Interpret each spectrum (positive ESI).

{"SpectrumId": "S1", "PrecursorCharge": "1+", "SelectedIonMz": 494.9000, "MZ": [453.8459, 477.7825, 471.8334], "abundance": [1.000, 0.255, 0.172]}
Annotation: Likely inorganic or metal-containing ion. This scan alone may not settle the call. RT 378 s.

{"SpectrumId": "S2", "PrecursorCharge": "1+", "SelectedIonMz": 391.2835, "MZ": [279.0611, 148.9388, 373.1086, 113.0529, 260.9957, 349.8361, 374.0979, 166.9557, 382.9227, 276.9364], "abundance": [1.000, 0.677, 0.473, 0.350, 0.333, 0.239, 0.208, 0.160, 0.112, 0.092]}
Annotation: Best ion formula, uncertain: C24H39O4+. This scan alone may not settle the call. Much of the strong signal is not assigned to this ion. RT 338 s.

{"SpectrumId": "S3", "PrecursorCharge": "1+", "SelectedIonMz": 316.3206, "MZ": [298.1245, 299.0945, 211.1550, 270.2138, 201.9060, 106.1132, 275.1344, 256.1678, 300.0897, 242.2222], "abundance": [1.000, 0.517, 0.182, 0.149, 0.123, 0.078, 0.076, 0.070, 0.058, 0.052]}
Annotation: Best ion formula, uncertain: C19H42NO2+. Much of the strong signal is not assigned to this ion. RT 373 s.

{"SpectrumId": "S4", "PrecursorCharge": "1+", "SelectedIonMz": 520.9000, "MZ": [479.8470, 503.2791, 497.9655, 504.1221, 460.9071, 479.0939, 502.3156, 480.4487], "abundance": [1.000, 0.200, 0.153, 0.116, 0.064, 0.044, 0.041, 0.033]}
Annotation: Likely inorganic or metal-containing ion. This scan alone may not settle the call. RT 325 s.

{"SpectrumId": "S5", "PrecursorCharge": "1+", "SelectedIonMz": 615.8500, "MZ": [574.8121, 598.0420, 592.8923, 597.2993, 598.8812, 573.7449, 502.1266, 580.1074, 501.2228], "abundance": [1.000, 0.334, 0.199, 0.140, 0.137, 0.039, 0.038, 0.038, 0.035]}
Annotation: Likely inorganic or metal-containing ion. This scan alone may not settle the call. RT 350 s.

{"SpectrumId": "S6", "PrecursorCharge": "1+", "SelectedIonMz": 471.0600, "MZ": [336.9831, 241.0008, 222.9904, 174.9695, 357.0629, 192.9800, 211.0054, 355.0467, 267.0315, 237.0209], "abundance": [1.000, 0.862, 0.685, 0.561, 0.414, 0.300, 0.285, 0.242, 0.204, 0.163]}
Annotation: Formula candidates: C19H19O12S+ 0.20. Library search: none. RT 332 s.

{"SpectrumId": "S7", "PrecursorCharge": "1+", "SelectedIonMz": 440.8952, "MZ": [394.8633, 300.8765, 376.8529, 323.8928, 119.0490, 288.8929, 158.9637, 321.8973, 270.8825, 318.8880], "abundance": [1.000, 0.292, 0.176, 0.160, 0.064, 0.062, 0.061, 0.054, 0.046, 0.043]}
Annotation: Likely inorganic or metal-containing ion. RT 343 s.

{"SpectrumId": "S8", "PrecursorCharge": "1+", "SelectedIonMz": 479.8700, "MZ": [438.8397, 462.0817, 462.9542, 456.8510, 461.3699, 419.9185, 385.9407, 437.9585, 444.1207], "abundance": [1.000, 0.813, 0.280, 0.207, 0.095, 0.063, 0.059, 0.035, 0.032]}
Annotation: Likely inorganic or metal-containing ion. This scan alone may not settle the call. RT 362 s.

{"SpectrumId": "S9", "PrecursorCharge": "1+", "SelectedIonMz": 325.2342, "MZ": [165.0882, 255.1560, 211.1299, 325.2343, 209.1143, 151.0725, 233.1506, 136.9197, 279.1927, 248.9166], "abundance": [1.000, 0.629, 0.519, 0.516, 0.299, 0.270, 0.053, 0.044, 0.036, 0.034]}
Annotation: Formula candidates: C17H34NaO4+ 0.14. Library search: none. RT 326 s.

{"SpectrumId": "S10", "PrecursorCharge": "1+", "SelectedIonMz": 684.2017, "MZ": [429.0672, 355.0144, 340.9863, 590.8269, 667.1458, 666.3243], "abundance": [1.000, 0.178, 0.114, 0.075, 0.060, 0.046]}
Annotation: Likely siloxane background ion. This scan alone may not settle the call. RT 364 s.

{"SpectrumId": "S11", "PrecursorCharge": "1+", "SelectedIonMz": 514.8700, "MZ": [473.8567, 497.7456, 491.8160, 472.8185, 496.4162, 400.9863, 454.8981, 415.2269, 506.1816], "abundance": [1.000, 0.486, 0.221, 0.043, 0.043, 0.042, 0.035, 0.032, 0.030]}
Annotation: Likely inorganic or metal-containing ion. This scan alone may not settle the call. RT 337 s.

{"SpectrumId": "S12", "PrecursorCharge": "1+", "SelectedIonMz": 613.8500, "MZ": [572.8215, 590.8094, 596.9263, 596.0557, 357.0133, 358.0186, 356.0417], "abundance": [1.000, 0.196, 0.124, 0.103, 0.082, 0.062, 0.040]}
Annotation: Likely inorganic or metal-containing ion. This scan alone may not settle the call. RT 324 s.

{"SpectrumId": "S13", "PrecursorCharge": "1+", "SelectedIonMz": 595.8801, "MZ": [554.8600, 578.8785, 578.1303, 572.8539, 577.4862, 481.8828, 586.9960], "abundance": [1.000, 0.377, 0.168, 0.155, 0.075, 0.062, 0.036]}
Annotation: Likely inorganic or metal-containing ion. This scan alone may not settle the call. RT 334 s.

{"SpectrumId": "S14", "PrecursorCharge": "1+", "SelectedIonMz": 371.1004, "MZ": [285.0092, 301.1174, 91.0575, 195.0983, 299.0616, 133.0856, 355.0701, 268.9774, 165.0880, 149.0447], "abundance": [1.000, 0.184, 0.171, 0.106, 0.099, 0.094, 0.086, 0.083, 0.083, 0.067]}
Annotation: Likely siloxane background ion. This scan alone may not settle the call. RT 339 s.

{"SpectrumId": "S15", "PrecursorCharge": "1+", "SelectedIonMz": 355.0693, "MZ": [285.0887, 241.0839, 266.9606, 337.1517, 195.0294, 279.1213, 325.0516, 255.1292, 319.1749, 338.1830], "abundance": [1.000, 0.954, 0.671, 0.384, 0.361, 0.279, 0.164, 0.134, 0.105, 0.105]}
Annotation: Likely siloxane background ion. This scan alone may not settle the call. RT 347 s.

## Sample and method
Species: Homo sapiens
Acquired on: LTQ Orbitrap Velos
Preparation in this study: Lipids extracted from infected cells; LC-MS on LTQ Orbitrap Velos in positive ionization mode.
Strain: 2B4
Dose: MOI 5
Time: 12 h post-infection
Treatment: icSARS-CoV infection
Method: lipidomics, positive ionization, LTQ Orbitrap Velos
Material: cells
Project: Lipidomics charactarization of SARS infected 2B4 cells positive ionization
